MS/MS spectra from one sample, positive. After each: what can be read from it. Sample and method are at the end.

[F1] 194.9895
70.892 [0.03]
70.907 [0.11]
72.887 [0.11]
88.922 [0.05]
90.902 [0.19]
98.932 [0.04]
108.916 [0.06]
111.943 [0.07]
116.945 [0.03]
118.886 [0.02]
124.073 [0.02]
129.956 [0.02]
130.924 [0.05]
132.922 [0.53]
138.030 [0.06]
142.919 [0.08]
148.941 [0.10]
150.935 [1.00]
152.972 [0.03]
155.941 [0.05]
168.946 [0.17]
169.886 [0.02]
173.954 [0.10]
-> Likely inorganic or metal-containing ion. Observed at 5 s.

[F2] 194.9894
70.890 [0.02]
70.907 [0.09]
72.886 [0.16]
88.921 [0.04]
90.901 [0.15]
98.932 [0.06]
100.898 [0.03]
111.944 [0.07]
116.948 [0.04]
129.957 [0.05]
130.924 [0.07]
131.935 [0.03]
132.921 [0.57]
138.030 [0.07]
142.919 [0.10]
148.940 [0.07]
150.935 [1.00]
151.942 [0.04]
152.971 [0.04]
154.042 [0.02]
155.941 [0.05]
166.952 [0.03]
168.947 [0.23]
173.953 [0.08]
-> Likely inorganic or metal-containing ion. Observed at 10 s.

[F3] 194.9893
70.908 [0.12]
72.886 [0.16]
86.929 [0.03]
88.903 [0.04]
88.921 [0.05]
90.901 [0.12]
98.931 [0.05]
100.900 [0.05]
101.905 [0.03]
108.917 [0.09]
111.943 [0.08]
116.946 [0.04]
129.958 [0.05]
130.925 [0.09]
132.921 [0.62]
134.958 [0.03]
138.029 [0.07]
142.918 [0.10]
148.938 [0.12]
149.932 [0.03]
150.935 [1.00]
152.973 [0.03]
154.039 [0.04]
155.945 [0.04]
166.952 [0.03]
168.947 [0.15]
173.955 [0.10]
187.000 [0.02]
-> Likely inorganic or metal-containing ion. Observed at 9 s.

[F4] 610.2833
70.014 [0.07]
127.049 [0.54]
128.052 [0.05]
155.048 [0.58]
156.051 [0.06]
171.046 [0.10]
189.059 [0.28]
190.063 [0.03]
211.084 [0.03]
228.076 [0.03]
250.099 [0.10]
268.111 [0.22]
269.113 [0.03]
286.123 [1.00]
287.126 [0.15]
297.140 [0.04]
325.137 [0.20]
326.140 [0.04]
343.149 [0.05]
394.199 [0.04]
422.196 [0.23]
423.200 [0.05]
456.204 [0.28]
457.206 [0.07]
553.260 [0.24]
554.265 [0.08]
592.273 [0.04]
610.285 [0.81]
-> No confident match or formula. Observed at 26 s.

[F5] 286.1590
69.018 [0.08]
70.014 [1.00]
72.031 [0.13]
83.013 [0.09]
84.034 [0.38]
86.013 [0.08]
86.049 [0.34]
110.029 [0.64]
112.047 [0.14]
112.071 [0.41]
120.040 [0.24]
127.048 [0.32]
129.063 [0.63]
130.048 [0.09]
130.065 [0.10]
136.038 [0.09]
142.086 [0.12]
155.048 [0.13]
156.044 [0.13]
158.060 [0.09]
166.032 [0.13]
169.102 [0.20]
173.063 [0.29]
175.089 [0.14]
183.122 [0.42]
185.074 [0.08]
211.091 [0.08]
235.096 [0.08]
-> Small ions: 169.102 C13H13+, 83.013 C4H3O2+. Observed at 111 s.

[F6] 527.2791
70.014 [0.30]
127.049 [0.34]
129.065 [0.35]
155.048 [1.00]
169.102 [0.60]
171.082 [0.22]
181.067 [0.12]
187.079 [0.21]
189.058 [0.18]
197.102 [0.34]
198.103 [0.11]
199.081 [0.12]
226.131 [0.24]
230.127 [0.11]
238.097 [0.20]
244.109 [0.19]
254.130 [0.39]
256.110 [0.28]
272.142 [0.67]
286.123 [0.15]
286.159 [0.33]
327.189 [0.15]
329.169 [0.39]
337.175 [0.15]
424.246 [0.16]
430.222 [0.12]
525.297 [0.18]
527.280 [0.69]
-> Formula candidates: C26H43N2O7S+ 0.09. Observed at 92 s.

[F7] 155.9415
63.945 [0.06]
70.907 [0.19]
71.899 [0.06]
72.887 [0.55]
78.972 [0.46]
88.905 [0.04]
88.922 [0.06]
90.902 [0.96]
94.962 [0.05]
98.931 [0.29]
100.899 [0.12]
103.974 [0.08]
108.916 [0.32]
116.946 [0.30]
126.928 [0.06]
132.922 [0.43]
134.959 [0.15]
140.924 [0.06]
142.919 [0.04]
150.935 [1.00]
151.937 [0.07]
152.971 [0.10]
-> Likely inorganic or metal-containing ion. Observed at 2 s.

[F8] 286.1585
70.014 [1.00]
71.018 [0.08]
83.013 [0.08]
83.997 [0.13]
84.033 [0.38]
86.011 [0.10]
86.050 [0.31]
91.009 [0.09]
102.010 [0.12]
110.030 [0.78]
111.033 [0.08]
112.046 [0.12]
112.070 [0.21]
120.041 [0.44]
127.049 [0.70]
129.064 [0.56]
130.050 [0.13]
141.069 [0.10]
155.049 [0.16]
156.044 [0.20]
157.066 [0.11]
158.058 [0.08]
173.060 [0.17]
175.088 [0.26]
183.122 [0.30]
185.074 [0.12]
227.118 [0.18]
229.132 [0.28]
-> Small ions: 83.013 C4H3O2+. Observed at 103 s.

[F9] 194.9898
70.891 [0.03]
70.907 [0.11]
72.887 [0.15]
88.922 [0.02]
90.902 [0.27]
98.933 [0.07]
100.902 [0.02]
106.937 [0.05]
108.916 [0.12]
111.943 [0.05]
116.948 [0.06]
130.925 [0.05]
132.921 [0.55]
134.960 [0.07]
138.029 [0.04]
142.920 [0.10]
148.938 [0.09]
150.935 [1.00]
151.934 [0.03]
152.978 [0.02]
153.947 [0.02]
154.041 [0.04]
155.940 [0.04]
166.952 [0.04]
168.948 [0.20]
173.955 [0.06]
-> Likely inorganic or metal-containing ion. Observed at 7 s.

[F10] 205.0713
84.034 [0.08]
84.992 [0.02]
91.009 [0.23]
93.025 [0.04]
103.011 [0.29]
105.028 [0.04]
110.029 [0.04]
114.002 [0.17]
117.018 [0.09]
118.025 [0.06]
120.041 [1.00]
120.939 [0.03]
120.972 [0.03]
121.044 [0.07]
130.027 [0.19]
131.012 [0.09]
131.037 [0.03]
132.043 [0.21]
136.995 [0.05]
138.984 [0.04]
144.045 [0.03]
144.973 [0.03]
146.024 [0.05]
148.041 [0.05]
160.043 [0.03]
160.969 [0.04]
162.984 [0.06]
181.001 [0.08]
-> Formula candidates: C8H13O6+ 0.13. Observed at 110 s.

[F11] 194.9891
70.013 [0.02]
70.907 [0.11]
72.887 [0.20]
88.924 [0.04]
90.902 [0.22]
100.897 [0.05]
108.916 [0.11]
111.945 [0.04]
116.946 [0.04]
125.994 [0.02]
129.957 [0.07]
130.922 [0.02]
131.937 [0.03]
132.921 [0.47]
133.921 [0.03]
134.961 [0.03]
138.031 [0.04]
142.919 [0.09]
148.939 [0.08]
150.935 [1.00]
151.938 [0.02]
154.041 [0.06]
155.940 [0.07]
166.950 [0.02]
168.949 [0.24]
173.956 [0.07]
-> Likely inorganic or metal-containing ion. Observed at 1 s.

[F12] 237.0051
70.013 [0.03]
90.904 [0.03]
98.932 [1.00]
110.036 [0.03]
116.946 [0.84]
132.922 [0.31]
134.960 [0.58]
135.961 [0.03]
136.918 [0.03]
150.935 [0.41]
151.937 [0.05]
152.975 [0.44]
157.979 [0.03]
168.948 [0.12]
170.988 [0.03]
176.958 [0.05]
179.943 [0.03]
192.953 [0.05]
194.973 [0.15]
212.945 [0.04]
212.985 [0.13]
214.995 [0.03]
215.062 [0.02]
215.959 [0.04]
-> Likely inorganic or metal-containing ion. Observed at 11 s.

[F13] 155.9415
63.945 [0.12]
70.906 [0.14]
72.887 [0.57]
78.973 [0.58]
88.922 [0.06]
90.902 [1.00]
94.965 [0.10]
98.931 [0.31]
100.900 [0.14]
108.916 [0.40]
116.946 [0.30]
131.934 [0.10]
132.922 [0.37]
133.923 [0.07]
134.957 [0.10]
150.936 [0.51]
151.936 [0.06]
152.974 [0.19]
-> Likely inorganic or metal-containing ion. Observed at 9 s.

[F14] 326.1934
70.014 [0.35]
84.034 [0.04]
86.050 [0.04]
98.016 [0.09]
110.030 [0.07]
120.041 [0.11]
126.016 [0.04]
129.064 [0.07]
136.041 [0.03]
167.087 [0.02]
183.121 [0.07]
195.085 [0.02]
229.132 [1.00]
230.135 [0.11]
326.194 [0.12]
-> No annotation. Observed at 134 s.

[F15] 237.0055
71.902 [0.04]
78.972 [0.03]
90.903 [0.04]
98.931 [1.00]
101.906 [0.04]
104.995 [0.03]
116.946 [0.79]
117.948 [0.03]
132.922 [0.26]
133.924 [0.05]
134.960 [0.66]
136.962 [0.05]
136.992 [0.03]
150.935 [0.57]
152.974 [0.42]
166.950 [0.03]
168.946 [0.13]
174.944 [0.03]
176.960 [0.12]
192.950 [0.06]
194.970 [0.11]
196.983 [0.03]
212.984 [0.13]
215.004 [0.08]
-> Likely inorganic or metal-containing ion. Observed at 4 s.

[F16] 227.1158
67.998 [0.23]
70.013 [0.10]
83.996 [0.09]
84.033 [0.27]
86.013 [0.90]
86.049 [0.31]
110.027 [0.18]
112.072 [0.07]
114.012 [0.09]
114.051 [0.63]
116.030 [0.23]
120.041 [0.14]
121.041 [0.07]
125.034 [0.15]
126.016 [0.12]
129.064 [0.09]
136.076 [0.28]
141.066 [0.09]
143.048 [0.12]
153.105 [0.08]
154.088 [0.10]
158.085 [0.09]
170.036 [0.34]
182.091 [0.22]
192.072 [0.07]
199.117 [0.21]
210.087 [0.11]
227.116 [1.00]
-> Losses from the precursor: NH3 to 210.087. Observed at 107 s.

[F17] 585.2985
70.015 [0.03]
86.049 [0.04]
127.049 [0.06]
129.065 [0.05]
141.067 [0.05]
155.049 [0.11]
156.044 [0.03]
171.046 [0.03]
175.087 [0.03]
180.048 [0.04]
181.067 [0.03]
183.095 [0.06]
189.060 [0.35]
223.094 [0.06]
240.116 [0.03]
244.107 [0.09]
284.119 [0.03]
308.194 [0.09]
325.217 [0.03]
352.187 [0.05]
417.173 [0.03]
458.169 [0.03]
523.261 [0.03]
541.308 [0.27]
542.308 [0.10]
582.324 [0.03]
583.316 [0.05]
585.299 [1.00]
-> Losses from the precursor: CO2 to 541.308. Observed at 124 s.

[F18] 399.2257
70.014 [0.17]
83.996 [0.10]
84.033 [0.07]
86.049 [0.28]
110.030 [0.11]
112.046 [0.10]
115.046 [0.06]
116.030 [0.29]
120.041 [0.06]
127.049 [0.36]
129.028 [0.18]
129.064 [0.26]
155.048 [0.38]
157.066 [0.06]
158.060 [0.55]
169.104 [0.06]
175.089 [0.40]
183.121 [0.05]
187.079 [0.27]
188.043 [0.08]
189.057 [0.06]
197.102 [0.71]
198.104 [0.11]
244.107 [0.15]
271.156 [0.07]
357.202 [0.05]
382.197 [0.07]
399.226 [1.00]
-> Losses from the precursor: NH3 to 382.197. Observed at 66 s.

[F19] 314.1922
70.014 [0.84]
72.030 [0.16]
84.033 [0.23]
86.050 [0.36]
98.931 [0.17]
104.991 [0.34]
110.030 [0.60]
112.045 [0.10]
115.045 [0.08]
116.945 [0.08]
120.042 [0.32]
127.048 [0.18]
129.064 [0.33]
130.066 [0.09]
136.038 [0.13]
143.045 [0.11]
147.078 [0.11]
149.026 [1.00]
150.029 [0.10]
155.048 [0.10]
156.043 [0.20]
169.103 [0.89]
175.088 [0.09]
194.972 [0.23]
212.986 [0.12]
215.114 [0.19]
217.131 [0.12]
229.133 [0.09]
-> No annotation. Observed at 99 s.

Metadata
Organism or sample type: Paenibacillus peoriae
Instrument: impact HD
Medium: DSMZ medium 1
Extract: methanol
Strain: DSM 8320
Setting: growth temperature 30 C
Project: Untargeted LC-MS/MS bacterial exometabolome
